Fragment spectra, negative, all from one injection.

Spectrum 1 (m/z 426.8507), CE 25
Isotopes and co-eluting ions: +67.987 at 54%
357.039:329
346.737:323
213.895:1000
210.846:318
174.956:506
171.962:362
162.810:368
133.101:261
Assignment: Likely inorganic or metal-containing ion. Eluted at 10 s.

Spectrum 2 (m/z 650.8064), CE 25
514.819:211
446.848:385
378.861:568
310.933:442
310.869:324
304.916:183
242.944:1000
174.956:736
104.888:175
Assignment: Likely inorganic or metal-containing ion. The spectrum may be mixed. Eluted at 22 s.

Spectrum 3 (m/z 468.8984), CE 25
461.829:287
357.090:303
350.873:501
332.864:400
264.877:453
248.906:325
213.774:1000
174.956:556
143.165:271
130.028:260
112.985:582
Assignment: Likely inorganic or metal-containing ion. The spectrum may be mixed. Eluted at 24 s.

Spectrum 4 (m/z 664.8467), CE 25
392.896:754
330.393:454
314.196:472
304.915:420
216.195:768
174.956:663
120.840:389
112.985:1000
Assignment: Likely inorganic or metal-containing ion. Eluted at 28 s.

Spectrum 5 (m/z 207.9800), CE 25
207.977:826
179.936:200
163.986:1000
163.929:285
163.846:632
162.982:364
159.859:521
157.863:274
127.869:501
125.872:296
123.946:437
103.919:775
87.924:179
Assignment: Likely inorganic or metal-containing ion. Eluted at 32 s.

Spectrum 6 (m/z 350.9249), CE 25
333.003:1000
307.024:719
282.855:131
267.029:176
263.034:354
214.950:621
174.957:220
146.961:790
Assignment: Likely inorganic or metal-containing ion. The spectrum may be mixed. Eluted at 33 s.

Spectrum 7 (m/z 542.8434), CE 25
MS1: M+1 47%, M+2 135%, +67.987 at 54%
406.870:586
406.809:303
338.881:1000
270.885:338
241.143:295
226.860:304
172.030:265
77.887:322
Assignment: Likely inorganic or metal-containing ion. Eluted at 34 s.

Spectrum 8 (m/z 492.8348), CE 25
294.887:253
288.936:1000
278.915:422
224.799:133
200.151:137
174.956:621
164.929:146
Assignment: Likely inorganic or metal-containing ion. The spectrum may be mixed. Eluted at 34 s.

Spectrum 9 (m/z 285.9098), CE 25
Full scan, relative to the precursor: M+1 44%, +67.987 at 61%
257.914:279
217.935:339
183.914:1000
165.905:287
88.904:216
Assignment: Likely inorganic or metal-containing ion. Eluted at 35 s.

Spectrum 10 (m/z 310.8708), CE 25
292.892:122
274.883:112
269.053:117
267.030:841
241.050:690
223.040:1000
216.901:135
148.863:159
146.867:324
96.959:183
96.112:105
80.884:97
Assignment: Likely inorganic or metal-containing ion. A better scan would help confirm this. Eluted at 46 s.

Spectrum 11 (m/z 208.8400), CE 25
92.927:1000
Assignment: Likely inorganic or metal-containing ion. Eluted at 48 s.

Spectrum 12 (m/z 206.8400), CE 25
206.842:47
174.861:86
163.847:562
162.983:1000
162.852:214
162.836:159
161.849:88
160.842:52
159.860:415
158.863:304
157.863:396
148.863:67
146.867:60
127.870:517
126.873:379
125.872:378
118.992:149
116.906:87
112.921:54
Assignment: Likely inorganic or metal-containing ion. The spectrum may be mixed. Eluted at 49 s.

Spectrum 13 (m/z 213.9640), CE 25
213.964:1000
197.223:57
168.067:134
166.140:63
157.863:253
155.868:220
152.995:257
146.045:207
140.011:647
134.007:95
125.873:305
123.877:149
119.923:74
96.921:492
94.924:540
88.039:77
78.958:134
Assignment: Not annotated. The spectrum may be mixed. Eluted at 49 s.

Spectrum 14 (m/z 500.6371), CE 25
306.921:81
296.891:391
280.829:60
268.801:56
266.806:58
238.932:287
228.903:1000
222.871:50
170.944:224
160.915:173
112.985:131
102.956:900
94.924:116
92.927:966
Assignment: Likely inorganic or metal-containing ion. The spectrum may be mixed. Eluted at 50 s.

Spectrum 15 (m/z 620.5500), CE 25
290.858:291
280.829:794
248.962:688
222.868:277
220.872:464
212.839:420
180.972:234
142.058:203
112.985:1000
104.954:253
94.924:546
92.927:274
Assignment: Likely inorganic or metal-containing ion. Eluted at 51 s.

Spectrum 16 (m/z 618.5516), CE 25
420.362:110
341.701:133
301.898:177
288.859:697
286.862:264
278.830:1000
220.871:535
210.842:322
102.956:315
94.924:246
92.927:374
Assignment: Likely inorganic or metal-containing ion. Eluted at 51 s.

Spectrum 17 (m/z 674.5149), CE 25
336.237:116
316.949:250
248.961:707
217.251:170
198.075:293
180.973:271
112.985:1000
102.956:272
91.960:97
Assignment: Likely inorganic or metal-containing ion. Eluted at 51 s.

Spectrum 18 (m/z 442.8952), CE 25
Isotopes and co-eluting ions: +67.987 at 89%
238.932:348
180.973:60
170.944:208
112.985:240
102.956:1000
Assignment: Likely inorganic or metal-containing ion. Eluted at 52 s.

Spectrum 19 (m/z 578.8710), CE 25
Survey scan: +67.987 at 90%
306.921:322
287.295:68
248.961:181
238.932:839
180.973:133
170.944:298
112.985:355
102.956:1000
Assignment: Likely inorganic or metal-containing ion. Eluted at 53 s.

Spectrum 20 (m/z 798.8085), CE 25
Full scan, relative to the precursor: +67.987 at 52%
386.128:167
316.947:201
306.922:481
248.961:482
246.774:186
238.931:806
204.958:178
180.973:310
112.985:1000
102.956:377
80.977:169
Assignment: Probably not a sample metabolite as such: salt cluster ion, C11H11O22ClNa10K-. Eluted at 55 s.

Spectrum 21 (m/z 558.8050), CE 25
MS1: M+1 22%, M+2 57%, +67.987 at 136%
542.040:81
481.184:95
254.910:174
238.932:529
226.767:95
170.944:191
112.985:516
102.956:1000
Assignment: Likely inorganic or metal-containing ion. Eluted at 57 s.

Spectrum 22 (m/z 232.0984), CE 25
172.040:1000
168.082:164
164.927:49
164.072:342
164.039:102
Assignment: Tentative composition C13H14NO3-. The spectrum may be mixed. Eluted at 58 s.
Ranked candidates for C13H15NO3 [M-H]-: 2-[[(E)-but-2-enoyl]amino]-3-phenylpropanoic acid, CC=CC(=O)NC(Cc1ccccc1)C(=O)O 18%; not listed 82%
Fragment ions: m/z 172.040 C10H6NO2-; m/z 168.082 C12H10N-; m/z 164.072 C9H10NO2-

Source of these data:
Species: Homo sapiens
Instrument: ABI Sciex 6600 TripleTOF
Material: Cultured cells
Strain: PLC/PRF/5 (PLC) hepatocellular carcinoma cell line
Genotype: circLARP2 knockout
Run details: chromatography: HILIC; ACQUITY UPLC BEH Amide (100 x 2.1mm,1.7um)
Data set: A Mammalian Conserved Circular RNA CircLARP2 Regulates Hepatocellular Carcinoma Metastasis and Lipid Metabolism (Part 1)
